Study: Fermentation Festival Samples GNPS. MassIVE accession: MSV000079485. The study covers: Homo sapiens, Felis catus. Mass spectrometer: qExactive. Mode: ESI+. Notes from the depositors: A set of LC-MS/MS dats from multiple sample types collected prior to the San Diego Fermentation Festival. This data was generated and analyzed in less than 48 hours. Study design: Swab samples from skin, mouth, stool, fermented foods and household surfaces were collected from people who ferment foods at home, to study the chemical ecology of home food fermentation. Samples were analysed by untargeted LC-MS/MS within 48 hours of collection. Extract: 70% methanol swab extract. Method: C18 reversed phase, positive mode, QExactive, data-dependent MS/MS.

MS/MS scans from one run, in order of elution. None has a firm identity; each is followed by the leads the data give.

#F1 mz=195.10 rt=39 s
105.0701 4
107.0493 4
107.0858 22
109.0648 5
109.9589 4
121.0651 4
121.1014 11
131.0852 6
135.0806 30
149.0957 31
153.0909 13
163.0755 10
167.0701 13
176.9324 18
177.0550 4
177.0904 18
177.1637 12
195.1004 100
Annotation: Low-mass fragments fit 149.0957 C10H13O+, 135.0806 C9H11O+, 131.0852 C10H11+, 121.0651 C8H9O+, 109.0648 C7H9O+, 107.0858 C8H11+, 107.0493 C7H7O+, 105.0701 C8H9+.

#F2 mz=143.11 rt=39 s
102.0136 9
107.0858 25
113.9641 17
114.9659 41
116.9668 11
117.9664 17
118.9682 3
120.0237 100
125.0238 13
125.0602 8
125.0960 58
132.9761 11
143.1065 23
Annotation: No annotation.

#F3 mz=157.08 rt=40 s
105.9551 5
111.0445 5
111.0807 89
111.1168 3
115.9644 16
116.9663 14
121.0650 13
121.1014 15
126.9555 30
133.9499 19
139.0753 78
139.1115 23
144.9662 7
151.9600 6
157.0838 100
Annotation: No annotation.

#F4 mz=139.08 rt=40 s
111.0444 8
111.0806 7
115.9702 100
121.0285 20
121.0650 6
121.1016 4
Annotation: No annotation.

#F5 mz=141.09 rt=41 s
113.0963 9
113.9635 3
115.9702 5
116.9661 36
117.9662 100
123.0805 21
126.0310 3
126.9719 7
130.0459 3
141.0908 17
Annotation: Low-mass fragments fit 123.0805 C8H11O+, 113.0963 C7H13O+.

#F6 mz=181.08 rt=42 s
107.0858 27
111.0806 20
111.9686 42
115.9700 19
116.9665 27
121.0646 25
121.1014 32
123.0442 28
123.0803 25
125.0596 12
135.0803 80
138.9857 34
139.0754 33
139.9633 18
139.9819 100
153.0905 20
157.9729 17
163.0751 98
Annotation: Low-mass fragments fit 107.0858 C8H11+.

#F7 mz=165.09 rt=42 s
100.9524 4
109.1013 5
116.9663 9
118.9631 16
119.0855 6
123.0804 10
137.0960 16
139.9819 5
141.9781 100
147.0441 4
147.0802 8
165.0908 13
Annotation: Low-mass fragments fit 137.0960 C9H13O+, 123.0804 C8H11O+, 119.0855 C9H11+.

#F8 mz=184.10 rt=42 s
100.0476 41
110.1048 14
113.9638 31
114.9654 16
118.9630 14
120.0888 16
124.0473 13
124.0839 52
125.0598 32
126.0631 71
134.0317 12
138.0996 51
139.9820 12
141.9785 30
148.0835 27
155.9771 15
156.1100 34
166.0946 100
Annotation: Unassigned.

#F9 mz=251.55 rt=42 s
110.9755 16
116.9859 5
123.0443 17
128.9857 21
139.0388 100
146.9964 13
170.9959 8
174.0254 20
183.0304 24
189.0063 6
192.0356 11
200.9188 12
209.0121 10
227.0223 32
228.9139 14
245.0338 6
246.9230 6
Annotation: Unknown.

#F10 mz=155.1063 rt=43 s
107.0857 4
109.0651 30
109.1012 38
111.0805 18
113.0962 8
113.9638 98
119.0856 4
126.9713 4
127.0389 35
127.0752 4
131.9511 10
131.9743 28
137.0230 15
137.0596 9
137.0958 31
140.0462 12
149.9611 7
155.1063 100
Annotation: Low-mass fragments fit 137.0958 C9H13O+, 113.0962 C7H13O+, 111.0805 C7H11O+, 109.1012 C8H13+, 109.0651 C7H9O+.

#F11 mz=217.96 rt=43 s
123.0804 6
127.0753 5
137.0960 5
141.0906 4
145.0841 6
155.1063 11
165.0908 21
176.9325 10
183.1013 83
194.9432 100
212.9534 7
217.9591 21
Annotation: Reads as inorganic or metal-containing ion. This scan alone may not settle the call.

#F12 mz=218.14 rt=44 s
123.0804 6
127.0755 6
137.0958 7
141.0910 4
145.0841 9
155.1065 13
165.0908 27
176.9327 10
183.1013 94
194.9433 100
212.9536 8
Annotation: Low-mass fragments fit 155.1065 C9H15O2+, 127.0755 C7H11O2+.

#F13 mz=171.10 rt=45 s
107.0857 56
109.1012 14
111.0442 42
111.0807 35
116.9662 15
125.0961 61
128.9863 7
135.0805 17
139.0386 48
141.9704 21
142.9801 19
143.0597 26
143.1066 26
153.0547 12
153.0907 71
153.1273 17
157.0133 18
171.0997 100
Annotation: Low-mass fragments fit 143.1066 C8H15O2+, 125.0961 C8H13O+, 111.0807 C7H11O+, 111.0442 C6H7O2+, 109.1012 C8H13+, 107.0857 C8H11+.

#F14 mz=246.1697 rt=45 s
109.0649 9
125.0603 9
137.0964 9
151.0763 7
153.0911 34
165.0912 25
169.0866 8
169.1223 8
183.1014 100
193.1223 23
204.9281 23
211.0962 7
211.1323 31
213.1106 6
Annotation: Low-mass fragments fit 169.1223 C10H17O2+.

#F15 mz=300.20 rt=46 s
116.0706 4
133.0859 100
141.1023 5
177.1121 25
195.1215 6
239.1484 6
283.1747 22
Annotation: Not annotated.
